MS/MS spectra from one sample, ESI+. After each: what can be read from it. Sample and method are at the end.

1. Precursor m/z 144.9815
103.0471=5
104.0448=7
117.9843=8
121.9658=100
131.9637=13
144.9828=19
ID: Tentative composition C2H7ClO3P+. This scan alone may not settle the call. Much of the strong signal is not assigned to this ion. Observed at 575 s.

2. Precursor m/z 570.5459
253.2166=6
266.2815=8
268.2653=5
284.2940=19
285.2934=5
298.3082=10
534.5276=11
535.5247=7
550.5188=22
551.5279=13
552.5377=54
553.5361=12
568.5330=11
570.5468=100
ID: Composition C35H72NO4+; not identified further. This scan alone may not settle the call. Observed at 575 s.

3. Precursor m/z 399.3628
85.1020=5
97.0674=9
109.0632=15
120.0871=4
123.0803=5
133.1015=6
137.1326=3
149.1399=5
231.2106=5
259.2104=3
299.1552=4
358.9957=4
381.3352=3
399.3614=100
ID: Tentative composition C28H47O+. Observed at 576 s.

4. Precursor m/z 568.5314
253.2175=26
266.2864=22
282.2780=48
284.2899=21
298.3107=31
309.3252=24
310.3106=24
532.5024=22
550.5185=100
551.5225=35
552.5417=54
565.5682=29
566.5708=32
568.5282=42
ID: Probably Cer 35:1;O3, C35H69NO4, as [M+H]+. Observed at 576 s.

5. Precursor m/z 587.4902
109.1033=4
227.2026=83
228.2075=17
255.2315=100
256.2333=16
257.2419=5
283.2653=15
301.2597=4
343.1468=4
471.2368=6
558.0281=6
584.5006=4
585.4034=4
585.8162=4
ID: Tentative composition C34H67O7+. This scan alone may not settle the call. Observed at 577 s.

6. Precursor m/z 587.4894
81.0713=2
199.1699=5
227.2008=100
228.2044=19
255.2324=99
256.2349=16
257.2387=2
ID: Tentative composition C34H67O7+. This scan alone may not settle the call. Confidence 0.84. Observed at 578 s.
Assigned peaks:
  199.1699 C12H23O2+
  227.2008 C14H27O2+
  255.2324 C16H31O2+

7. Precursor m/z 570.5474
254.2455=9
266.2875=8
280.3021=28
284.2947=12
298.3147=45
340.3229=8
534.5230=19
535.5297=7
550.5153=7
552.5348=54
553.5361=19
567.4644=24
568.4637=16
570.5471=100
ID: Probably Cer 35:0;O3, C35H71NO4, as [M+H]+. Observed at 578 s.

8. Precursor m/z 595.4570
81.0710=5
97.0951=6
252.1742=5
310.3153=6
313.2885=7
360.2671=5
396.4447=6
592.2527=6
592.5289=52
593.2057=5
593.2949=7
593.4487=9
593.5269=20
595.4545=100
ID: Tentative composition C35H63O7+. Observed at 578 s.

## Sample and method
Species: Homo sapiens
Mass spectrometer: maXis impact HD
Extract: 90% ethanol-water
Material: stool (fecal swab)
Method: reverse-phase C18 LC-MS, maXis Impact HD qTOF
Title: American Gut Phase 1 - Metabolomics
MassIVE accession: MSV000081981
